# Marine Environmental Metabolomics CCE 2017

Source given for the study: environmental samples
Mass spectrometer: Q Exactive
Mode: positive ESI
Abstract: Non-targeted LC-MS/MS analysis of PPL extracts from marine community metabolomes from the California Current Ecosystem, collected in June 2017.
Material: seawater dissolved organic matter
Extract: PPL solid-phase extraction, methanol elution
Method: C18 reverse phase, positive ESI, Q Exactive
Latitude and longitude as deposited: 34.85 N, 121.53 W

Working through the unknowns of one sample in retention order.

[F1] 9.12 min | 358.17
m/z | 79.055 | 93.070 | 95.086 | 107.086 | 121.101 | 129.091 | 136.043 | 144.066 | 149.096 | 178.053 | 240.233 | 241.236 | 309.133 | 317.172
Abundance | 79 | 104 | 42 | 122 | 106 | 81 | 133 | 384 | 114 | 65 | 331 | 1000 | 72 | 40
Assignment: By mass alone: 149.096 C10H13O+, 144.066 C6H10NO3+, 129.091 C7H13O2+, 121.101 C9H13+, 107.086 C8H11+, 93.070 C7H9+, 79.055 C6H7+. No formula scored well. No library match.

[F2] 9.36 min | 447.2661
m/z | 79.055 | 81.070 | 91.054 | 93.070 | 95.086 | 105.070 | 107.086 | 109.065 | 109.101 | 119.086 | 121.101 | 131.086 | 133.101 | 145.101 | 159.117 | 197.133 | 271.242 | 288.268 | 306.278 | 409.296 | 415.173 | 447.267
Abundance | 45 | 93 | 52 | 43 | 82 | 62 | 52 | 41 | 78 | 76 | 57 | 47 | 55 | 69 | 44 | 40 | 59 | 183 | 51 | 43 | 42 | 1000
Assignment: By mass alone: 133.101 C10H13+, 121.101 C9H13+, 119.086 C9H11+, 109.101 C8H13+, 107.086 C8H11+, 105.070 C8H9+, 95.086 C7H11+, 81.070 C6H9+. No formula scored well. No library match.

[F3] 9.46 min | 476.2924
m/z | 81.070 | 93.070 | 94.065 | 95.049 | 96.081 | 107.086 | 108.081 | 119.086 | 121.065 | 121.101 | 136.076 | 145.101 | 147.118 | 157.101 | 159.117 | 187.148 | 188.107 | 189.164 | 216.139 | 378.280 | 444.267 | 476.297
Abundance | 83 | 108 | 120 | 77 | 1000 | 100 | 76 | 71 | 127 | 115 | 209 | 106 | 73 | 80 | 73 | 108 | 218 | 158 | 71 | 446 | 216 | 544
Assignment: By mass alone: 136.076 C8H10NO+, 121.101 C9H13+, 107.086 C8H11+, 96.081 C6H10N+, 95.049 C6H7O+, 94.065 C6H8N+, 93.070 C7H9+, 81.070 C6H9+. Often a marker: 136.076 (tyrosine immonium); isomers are possible. No formula scored well. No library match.

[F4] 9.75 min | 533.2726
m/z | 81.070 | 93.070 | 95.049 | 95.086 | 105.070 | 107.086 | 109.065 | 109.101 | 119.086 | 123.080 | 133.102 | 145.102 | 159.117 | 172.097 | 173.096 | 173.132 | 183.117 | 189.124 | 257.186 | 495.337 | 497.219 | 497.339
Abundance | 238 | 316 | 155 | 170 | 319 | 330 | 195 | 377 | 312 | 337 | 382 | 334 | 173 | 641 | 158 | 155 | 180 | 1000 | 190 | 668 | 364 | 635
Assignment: By mass alone: 172.097 C8H14NO3+, 133.102 C10H13+, 119.086 C9H11+, 109.101 C8H13+, 107.086 C8H11+, 105.070 C8H9+, 93.070 C7H9+, 81.070 C6H9+. No formula scored well. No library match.

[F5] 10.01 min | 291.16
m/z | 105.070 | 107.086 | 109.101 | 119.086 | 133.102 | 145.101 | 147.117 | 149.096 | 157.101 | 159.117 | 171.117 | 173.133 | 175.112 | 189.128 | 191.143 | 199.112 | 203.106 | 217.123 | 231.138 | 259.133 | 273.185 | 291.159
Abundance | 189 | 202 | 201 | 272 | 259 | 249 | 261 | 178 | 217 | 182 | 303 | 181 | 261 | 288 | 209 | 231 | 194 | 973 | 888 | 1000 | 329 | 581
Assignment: By mass alone: 171.117 C13H15+, 159.117 C12H15+, 147.117 C11H15+, 133.102 C10H13+, 119.086 C9H11+, 109.101 C8H13+, 107.086 C8H11+, 105.070 C8H9+. No formula scored well. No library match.

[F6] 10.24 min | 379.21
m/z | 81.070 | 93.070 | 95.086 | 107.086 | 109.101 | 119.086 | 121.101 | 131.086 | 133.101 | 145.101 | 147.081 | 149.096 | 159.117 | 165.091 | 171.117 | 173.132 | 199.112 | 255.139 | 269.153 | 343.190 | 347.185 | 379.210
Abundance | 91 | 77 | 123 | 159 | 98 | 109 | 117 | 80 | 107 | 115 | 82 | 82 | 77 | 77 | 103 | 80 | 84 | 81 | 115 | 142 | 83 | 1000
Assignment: By mass alone: 171.117 C13H15+, 133.101 C10H13+, 121.101 C9H13+, 119.086 C9H11+, 109.101 C8H13+, 107.086 C8H11+, 95.086 C7H11+, 81.070 C6H9+. No formula scored well. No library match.

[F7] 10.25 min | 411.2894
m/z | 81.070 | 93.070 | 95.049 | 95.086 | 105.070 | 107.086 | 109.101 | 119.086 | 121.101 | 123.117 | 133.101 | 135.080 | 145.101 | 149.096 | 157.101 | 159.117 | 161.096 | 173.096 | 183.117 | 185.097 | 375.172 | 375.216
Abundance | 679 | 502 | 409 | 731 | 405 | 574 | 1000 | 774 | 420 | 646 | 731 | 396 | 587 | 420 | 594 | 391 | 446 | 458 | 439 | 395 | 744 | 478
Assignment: By mass alone: 133.101 C10H13+, 123.117 C9H15+, 119.086 C9H11+, 109.101 C8H13+, 107.086 C8H11+, 95.086 C7H11+, 93.070 C7H9+, 81.070 C6H9+. No formula scored well. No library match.

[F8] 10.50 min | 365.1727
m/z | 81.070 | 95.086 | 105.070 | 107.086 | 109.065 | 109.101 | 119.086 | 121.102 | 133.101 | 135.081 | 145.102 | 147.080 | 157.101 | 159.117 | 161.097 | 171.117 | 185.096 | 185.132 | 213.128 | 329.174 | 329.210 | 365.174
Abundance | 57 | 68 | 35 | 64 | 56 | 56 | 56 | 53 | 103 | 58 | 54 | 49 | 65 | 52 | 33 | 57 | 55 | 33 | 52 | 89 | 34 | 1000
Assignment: By mass alone: 171.117 C13H15+, 135.081 C9H11O+, 133.101 C10H13+, 119.086 C9H11+, 109.065 C7H9O+, 107.086 C8H11+, 95.086 C7H11+, 81.070 C6H9+. No formula scored well. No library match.
